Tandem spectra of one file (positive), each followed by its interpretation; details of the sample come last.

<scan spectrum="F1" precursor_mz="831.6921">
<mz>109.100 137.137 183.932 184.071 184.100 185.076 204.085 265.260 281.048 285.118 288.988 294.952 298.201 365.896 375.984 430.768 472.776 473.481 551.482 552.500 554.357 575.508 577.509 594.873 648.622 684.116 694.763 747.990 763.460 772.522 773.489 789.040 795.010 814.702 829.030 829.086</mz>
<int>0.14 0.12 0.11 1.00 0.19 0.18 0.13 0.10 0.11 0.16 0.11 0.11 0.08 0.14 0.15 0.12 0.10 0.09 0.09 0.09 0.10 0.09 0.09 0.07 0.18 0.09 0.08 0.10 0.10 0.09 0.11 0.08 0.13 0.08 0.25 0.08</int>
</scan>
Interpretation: Best ion formula, uncertain: C47H96N2O7P+. A better scan would help confirm this. Retention 7.0 min.

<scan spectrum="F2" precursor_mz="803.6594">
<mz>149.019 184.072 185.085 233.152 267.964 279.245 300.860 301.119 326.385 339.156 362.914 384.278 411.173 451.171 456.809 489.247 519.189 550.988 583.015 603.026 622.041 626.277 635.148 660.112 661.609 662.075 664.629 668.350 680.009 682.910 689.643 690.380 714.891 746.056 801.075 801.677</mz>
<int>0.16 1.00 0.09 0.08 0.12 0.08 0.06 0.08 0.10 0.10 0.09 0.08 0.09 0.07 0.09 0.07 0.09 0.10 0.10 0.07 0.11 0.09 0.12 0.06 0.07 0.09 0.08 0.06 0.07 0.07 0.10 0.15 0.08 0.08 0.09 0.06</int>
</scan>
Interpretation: Best ion formula, uncertain: C45H92N2O7P+. A better scan would help confirm this. (p = 0.79). Retention 7.0 min.

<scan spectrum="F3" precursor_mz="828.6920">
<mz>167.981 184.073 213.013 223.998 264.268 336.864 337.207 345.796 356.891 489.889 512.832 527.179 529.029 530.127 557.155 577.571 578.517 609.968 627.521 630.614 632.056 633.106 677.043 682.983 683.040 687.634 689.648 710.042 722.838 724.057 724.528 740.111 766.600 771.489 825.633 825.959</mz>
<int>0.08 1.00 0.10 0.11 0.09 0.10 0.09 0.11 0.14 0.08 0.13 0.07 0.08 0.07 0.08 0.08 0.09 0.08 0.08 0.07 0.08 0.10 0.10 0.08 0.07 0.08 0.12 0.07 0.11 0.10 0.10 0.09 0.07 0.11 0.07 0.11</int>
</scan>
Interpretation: Best ion formula, uncertain: C48H95NO7P+. A better scan would help confirm this. Retention 7.2 min.

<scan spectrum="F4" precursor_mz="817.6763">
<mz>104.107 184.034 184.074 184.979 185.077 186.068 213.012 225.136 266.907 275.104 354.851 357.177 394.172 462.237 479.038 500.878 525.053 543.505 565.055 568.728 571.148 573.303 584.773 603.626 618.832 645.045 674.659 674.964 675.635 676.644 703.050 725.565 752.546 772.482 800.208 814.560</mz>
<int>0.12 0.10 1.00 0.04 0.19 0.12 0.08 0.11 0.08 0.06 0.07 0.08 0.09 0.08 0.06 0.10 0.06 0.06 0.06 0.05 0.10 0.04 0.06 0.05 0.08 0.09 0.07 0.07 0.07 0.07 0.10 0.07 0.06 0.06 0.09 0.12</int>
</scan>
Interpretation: Assigned ions: 674.659 C41H89NO3P+, 225.136 C8H22N2O3P+, 104.107 C5H14NO+. Tentatively the lipid PC O-38:2 (C46H90NO7P, [M+NH4]+). (p = 0.53). Retention 7.4 min.

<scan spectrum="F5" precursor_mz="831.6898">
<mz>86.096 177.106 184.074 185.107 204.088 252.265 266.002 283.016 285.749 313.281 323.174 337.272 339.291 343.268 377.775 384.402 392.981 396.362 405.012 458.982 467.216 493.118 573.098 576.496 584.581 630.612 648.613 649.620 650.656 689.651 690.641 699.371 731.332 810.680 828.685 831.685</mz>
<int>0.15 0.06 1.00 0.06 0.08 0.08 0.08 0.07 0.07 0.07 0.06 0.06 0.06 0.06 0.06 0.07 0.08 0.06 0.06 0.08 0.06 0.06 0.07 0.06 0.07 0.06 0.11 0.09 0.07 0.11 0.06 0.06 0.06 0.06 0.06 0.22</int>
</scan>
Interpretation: Best ion formula, uncertain: C47H96N2O7P+. A better scan would help confirm this. (p = 0.72). Retention 7.6 min.

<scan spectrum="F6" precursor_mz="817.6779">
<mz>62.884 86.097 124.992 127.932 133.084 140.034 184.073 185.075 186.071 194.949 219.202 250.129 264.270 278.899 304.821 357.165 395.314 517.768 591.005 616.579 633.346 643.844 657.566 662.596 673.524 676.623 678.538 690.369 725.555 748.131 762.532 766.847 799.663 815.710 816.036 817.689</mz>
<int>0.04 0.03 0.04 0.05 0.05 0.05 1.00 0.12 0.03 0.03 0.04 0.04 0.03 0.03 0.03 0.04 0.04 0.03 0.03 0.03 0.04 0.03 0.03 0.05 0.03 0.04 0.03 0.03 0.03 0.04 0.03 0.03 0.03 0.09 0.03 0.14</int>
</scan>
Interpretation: Best ion formula, uncertain: C46H94N2O7P+. Likely class: Glycerophospholipids. (p = 0.81). Retention 7.9 min.

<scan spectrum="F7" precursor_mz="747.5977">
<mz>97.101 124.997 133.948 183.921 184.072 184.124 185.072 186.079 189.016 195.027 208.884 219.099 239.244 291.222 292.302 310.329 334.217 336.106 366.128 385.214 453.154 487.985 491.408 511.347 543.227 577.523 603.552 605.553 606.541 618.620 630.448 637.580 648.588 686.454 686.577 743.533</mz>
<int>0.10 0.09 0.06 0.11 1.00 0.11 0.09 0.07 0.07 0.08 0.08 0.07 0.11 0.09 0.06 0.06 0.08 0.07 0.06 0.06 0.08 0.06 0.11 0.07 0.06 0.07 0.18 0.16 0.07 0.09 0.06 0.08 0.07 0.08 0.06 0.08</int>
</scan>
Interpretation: Best ion formula, uncertain: C41H84N2O7P+. Retention 8.1 min.

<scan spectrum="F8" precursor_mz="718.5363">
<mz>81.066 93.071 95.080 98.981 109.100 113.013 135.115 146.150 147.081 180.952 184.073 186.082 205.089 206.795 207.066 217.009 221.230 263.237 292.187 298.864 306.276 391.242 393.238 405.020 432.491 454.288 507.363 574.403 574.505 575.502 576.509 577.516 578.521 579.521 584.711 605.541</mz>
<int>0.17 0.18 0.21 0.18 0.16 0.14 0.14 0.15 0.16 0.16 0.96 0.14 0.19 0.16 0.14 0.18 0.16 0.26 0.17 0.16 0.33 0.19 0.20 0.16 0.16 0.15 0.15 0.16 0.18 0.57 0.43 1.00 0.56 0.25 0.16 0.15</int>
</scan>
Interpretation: Fragments: 576.509 C33H71NO4P+, 575.502 C37H67O4+. Best ion formula, uncertain: C39H77NO8P+. (p = 0.81). Retention 8.2 min.

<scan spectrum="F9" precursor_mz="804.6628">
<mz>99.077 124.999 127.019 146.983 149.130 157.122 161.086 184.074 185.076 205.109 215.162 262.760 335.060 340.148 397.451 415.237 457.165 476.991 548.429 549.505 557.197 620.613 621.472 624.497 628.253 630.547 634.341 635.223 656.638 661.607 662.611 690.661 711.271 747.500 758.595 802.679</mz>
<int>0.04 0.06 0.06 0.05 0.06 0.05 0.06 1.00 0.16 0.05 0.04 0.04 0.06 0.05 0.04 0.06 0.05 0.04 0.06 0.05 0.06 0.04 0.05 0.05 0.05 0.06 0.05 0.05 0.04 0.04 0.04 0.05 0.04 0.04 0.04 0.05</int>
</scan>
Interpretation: Best ion formula, uncertain: C45H92N2O7P+. The selected precursor is its M+1 isotope peak. (p = 0.58). Retention 8.3 min.

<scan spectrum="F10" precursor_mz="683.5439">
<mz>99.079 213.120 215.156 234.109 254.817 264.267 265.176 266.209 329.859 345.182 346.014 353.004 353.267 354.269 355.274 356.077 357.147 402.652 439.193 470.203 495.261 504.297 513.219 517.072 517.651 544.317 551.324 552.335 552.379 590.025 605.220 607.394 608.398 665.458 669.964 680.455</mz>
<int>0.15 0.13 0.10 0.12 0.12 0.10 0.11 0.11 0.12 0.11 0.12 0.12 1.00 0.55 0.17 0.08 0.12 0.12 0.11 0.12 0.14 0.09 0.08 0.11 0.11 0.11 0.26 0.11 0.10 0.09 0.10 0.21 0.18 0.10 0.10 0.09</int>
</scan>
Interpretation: Composition C38H76NaO8+; not identified further. A better scan would help confirm this. Some main peaks are unassigned, so the spectrum may be mixed. Retention 8.4 min.

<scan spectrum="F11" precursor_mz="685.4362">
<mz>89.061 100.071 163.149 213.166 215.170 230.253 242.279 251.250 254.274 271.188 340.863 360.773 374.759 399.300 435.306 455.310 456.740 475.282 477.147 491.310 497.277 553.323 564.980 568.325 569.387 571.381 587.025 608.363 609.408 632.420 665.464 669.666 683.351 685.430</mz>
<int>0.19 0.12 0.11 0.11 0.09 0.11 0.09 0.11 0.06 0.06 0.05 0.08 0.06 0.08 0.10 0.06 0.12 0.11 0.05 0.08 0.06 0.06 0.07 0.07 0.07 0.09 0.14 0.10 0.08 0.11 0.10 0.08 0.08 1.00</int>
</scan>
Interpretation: By mass alone: 163.149 C12H19+, 89.061 C4H9O2+. Retention 8.6 min.

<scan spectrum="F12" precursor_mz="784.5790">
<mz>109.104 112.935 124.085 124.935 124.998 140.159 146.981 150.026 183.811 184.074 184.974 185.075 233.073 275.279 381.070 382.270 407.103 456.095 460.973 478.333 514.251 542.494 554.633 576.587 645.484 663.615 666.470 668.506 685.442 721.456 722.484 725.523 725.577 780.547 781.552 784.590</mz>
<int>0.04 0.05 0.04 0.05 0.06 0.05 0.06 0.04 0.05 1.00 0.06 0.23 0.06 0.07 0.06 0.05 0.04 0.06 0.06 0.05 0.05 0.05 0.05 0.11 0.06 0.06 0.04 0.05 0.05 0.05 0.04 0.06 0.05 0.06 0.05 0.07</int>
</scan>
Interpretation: Fragments: 645.484 C36H70O7P+, 542.494 C36H64NO2+. Tentatively the lipid PC 36:3 (C44H82NO8P, [M+H]+). (p = 0.57). Retention 8.8 min.

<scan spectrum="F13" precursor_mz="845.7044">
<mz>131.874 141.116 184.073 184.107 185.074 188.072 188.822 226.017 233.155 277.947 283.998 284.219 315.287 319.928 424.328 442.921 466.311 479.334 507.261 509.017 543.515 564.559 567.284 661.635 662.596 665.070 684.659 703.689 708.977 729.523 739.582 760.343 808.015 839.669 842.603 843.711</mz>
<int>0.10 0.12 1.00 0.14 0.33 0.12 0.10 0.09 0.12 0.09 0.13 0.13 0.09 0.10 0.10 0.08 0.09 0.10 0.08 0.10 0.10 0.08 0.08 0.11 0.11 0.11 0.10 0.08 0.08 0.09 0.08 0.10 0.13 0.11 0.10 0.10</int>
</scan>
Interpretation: Best ion formula, uncertain: C48H98N2O7P+. A better scan would help confirm this. Retention 8.9 min.

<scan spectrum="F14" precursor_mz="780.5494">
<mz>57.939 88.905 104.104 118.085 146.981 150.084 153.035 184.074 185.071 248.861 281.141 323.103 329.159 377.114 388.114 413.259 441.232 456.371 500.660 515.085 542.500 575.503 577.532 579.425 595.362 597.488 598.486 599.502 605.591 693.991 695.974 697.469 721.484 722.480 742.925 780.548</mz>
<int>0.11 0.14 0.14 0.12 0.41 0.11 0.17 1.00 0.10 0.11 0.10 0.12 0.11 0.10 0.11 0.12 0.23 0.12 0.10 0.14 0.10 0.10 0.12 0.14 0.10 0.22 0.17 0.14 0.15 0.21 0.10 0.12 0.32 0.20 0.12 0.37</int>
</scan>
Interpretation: Assigned ions: 721.484 C39H71NaO8P+, 146.981 C2H5NaO4P+. Best ion formula, uncertain: C42H80NNaO8P+. (p = 0.90). Retention 8.9 min.

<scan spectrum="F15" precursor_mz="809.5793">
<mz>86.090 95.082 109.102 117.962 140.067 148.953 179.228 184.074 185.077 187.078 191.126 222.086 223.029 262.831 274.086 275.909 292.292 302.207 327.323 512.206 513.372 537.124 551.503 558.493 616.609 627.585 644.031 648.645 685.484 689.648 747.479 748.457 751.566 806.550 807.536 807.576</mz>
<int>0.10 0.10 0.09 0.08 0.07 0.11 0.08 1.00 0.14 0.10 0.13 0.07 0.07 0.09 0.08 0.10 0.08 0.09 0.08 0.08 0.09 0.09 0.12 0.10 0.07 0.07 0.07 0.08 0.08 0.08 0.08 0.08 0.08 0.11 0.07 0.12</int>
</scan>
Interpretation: Peaks explained: 751.566 C44H80O7P+, 685.484 C38H70O8P+, 274.086 C18H12NO2+, 191.126 C9H19O4+, 109.102 C8H13+. Ion C45H82N2O8P+, likely [M+NH4]+ of C45H78NO8P; structure open. (p = 0.74). Retention 9.1 min.

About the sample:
Acquired on: maXis
Run type: blank
Study: CF Strains ASM Media
Keywords: Cystic Fibrosis, isolates, pathogen
Repository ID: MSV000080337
